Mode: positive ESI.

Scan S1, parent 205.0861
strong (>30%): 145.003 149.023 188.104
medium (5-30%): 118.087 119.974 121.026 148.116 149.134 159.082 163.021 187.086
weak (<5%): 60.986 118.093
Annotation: Ion formula C12H13O3+; adduct and structure open. A better scan would help confirm this. Elutes at 1.1 min.

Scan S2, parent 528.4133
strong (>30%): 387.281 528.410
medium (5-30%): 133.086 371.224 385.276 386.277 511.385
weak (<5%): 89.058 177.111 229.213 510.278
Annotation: Ion formula C26H58NO9+; adduct and structure open. A better scan would help confirm this. Elutes at 1.2 min.

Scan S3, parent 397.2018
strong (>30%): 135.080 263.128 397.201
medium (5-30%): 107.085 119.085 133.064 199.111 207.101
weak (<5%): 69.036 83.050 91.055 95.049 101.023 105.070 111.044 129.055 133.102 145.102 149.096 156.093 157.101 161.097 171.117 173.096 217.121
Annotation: Best ion formula, uncertain: C24H29O5+. Elutes at 1.2 min.
Fragment ions: 83.050 = C5H7O+; 91.055 = C7H7+; 95.049 = C6H7O+; 101.023 = C4H5O3+; 105.070 = C8H9+; 107.085 = C8H11+; 111.044 = C6H7O2+; 119.085 = C9H11+; 129.055 = C6H9O3+; 133.064 = C9H9O+; 133.102 = C10H13+; 135.080 = C9H11O+; 145.102 = C11H13+; 149.096 = C10H13O+; 157.101 = C12H13+; 161.097 = C11H13O+; 171.117 = C13H15+; 173.096 = C12H13O+; 199.111 = C14H15O+; 207.101 = C12H15O3+; 217.121 = C14H17O2+; 263.128 = C15H19O4+; 397.201 = precursor
Possible structures for C24H30O6 [M+H-H2O]+ (probability): Dimethyldibenzylidene sorbitol, Cc1ccc(C2OC3COC(c4ccc(C)c(C)c4)OC3C(C(O)CO)O2)cc1C, p=10%; Cc1cc(C)cc(C2OC3COC(c4cc(C)cc(C)c4)OC3C(C(O)CO)O2)c1, p=3%; none of these, p=87%

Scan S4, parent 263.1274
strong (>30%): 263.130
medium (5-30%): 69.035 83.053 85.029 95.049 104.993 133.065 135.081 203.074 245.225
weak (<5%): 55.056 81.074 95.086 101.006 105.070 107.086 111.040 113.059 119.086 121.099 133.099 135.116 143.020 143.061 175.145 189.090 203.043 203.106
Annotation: Ion formula C15H19O4+; adduct and structure open. A better scan would help confirm this. Elutes at 1.1 min.

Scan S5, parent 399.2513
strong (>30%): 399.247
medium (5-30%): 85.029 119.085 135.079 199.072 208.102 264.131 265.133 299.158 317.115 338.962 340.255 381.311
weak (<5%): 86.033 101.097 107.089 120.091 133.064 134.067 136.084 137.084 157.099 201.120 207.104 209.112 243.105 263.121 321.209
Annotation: Ion formula C18H40O7P+; adduct and structure open. A better scan would help confirm this. Elutes at 1.2 min.

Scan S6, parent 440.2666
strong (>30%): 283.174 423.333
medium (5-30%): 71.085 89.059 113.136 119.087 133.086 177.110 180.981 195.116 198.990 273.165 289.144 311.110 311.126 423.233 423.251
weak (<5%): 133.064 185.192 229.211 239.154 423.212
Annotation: Ion formula C20H42NO7S+; adduct and structure open. A better scan would help confirm this. Elutes at 1.1 min.

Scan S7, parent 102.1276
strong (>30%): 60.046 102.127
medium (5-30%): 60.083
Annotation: Best ion formula, uncertain: C6H16N+. Possibly formed in the source. Elutes at 1.1 min.

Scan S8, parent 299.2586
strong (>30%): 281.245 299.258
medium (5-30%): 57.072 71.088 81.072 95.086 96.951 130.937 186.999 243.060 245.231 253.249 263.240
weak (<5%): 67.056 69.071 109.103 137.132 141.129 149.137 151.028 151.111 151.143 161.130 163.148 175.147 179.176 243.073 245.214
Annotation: Ion C18H35O3+, likely [M+H]+ of C18H34O3; structure open. A better scan would help confirm this. Elutes at 1.1 min.
Fragment ions: 95.086 = C7H11+; 137.132 = C10H17+; 151.111 = C10H15O+; 163.148 = C12H19+; 281.245 = C18H33O2+ loss of H2O; 299.258 = precursor
Possible structures for C18H34O3 [M+H]+ (probability): 10-Oxooctadecanoic acid, CCCCCCCCC(=O)CCCCCCCCC(=O)O, p=12%; 12-Oxooctadecanoic acid, CCCCCCC(=O)CCCCCCCCCCC(=O)O, p=6%; 4-Oxooctadecanoic acid, CCCCCCCCCCCCCCC(=O)CCC(=O)O, p=3%; none of these, p=79%

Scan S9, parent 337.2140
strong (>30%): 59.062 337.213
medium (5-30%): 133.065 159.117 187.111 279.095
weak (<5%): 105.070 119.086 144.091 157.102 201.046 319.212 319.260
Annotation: Best ion formula, uncertain: C18H34KO3+. This ion alone may not settle the call. Elutes at 1.1 min.

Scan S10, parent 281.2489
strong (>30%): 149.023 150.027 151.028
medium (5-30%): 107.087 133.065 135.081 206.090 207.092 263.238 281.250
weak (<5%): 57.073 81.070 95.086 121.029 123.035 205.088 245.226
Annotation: Neutral losses: H2O to 263.238. Fragments with one fitting formula: 107.087 C8H11+. Elutes at 1.1 min.

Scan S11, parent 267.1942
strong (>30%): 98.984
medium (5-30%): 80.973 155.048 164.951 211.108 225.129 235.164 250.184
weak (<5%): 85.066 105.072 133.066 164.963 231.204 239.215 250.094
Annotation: Best ion formula, uncertain: C16H27O3+. This spectrum alone may not be enough to confirm it. Some main peaks are unassigned, so the spectrum may be mixed. Elutes at 1.1 min.

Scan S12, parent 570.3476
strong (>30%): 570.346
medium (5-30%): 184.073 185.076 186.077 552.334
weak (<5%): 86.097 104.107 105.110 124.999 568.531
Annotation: A weak lead: LPC 22:6, C30H50NO7P, [M+H]+. The selected precursor is its M+2 isotope peak. Elutes at 1.2 min.

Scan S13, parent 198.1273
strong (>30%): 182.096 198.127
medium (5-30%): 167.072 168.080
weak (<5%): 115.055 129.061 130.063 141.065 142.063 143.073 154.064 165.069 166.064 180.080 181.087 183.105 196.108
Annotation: Ion C14H16N+, likely [M+H]+ of C14H15N; structure open. Elutes at 1.1 min.
Fragment ions: 154.064 = C11H8N+ loss of C3H8; 168.080 = C12H10N+ loss of C2H6; 182.096 = C13H12N+ loss of CH4; 198.127 = precursor

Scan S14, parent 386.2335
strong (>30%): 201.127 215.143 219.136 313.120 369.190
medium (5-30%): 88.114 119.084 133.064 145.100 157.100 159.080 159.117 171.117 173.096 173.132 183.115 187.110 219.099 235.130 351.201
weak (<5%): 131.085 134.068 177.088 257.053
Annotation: Fragments with one fitting formula: 173.132 C13H17+, 171.117 C13H15+, 159.117 C12H15+. Elutes at 1.1 min.

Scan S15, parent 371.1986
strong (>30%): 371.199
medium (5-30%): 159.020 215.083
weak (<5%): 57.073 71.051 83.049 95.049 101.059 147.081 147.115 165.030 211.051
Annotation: Reads as metal adduct ion. Elutes at 1.3 min.

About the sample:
Species: Mus musculus
Study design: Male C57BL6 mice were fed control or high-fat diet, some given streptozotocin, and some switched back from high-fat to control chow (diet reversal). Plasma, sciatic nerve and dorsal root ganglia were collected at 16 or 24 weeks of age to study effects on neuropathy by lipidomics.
Time: 24 weeks of age
Strain: C57BL/6
Treatment: high-fat diet, diet reversed to control
Material: plasma
Title: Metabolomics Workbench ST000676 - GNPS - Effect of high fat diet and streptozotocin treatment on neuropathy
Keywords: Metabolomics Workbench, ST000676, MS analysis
